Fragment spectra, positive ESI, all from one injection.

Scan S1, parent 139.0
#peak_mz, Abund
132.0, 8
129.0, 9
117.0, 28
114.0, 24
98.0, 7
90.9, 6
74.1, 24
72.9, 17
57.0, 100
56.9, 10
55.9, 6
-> Likely inorganic or metal-containing ion. A better scan would help confirm this. tR 6.5 min.

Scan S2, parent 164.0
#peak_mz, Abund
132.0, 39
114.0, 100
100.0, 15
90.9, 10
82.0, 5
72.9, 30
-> Likely iron adduct ion: FeC5H6N3+. A better scan would help confirm this. tR 6.5 min.

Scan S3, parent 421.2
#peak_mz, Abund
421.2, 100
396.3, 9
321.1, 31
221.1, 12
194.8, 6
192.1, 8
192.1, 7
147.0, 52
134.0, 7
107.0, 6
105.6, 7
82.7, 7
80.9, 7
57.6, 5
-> [M+Na]+ of C18H39O7P; best candidate, uncertain: Tri(butoxyethyl)phosphate, CCCCOCCOP(=O)(OCCOCCCC)OCCOCCCC. Likely class: Organic phosphoric acids and derivatives. A better scan would help confirm this. tR 6.6 min.
Chance of each structure for C18H39O7P [M+Na]+: Tri(butoxyethyl)phosphate, CCCCOCCOP(=O)(OCCOCCCC)OCCOCCCC 0.65; not listed 0.35

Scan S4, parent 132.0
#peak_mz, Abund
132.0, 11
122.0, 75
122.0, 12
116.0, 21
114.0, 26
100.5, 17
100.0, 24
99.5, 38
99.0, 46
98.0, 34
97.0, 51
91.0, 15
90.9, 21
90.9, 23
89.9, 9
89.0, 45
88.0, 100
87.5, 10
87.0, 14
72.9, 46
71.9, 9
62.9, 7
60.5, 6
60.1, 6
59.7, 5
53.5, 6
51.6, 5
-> Likely inorganic or metal-containing ion. A better scan would help confirm this. tR 6.6 min.

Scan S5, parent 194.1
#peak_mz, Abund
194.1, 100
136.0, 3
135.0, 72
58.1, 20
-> [M]+ of C11H16NO2; best candidate, uncertain: (4-carboxyphenyl)methyl-trimethylazanium, C[N+](C)(C)Cc1ccc(C(=O)O)cc1. A better scan would help confirm this. tR 6.6 min.
Chance of each structure for C11H16NO2 [M]+: (4-carboxyphenyl)methyl-trimethylazanium, C[N+](C)(C)Cc1ccc(C(=O)O)cc1 0.51; (3-carboxyphenyl)methyl-trimethylazanium, C[N+](C)(C)Cc1cccc(C(=O)O)c1 0.06; not listed 0.43

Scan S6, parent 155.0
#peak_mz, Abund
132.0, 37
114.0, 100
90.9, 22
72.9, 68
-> Likely inorganic or metal-containing ion. A better scan would help confirm this. tR 6.8 min.

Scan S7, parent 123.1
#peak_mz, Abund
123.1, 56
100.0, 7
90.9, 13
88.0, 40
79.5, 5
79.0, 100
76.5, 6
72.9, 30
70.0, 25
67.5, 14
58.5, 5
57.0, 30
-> Ion formula probably C8H11O+. A better scan would help confirm this. tR 6.9 min.

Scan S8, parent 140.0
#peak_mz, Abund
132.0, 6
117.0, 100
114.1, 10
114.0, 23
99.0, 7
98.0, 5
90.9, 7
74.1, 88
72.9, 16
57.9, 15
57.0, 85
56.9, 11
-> Likely inorganic or metal-containing ion. A better scan would help confirm this. tR 7.0 min.

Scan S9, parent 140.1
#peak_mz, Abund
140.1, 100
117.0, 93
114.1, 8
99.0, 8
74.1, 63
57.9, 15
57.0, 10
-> Ion formula probably C5H11NNaO2+. The call may need more than this one scan. tR 7.0 min.

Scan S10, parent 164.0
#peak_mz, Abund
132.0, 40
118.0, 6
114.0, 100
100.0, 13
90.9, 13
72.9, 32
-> Likely inorganic or metal-containing ion. A better scan would help confirm this. tR 7.0 min.

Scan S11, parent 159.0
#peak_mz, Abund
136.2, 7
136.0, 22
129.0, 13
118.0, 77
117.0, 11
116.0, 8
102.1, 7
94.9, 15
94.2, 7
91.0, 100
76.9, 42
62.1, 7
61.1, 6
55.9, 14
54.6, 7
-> Likely inorganic or metal-containing ion. A better scan would help confirm this. tR 7.1 min.

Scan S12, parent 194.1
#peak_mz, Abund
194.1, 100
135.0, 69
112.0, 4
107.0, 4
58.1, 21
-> [M]+ of C11H16NO2; best candidate, uncertain: (4-carboxyphenyl)methyl-trimethylazanium, C[N+](C)(C)Cc1ccc(C(=O)O)cc1. A better scan would help confirm this. tR 7.1 min.
Chance of each structure for C11H16NO2 [M]+: (4-carboxyphenyl)methyl-trimethylazanium, C[N+](C)(C)Cc1ccc(C(=O)O)cc1 0.50; (3-carboxyphenyl)methyl-trimethylazanium, C[N+](C)(C)Cc1cccc(C(=O)O)c1 0.05; not listed 0.45

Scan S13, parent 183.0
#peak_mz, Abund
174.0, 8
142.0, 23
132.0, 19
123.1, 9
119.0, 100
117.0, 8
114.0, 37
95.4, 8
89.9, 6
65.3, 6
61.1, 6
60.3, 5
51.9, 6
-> Likely inorganic or metal-containing ion. A better scan would help confirm this. tR 7.2 min.

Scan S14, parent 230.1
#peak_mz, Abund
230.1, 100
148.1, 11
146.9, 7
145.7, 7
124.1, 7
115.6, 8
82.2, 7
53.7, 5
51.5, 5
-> Ion formula probably C12H16N5+. A better scan would help confirm this. tR 7.3 min.

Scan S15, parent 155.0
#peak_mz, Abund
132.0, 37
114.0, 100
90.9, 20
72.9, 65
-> Likely inorganic or metal-containing ion. A better scan would help confirm this. tR 7.3 min.

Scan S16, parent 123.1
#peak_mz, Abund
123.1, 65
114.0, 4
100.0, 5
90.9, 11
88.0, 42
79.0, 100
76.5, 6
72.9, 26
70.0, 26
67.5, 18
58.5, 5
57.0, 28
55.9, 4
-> Ion formula probably C8H11O+. A better scan would help confirm this. tR 7.4 min.

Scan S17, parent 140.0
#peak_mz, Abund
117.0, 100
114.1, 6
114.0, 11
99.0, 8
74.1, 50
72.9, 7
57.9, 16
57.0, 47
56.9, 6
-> Likely inorganic or metal-containing ion. A better scan would help confirm this. tR 7.5 min.

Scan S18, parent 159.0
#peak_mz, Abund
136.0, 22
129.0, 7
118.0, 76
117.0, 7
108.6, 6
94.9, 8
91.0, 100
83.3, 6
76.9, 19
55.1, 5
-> Likely inorganic or metal-containing ion. A better scan would help confirm this. tR 7.6 min.

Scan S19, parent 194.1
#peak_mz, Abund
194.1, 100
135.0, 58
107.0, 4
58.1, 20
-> [M]+ of C11H16NO2; best candidate, uncertain: (4-carboxyphenyl)methyl-trimethylazanium, C[N+](C)(C)Cc1ccc(C(=O)O)cc1. A better scan would help confirm this. tR 7.6 min.
Chance of each structure for C11H16NO2 [M]+: (4-carboxyphenyl)methyl-trimethylazanium, C[N+](C)(C)Cc1ccc(C(=O)O)cc1 0.53; (3-carboxyphenyl)methyl-trimethylazanium, C[N+](C)(C)Cc1cccc(C(=O)O)c1 0.06; not listed 0.41

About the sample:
MS platform: Q Exactive
Run type: blank
Method: C18 RP, positive, Q Exactive
Project: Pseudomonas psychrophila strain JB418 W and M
Keywords: bacteria, cheese culture
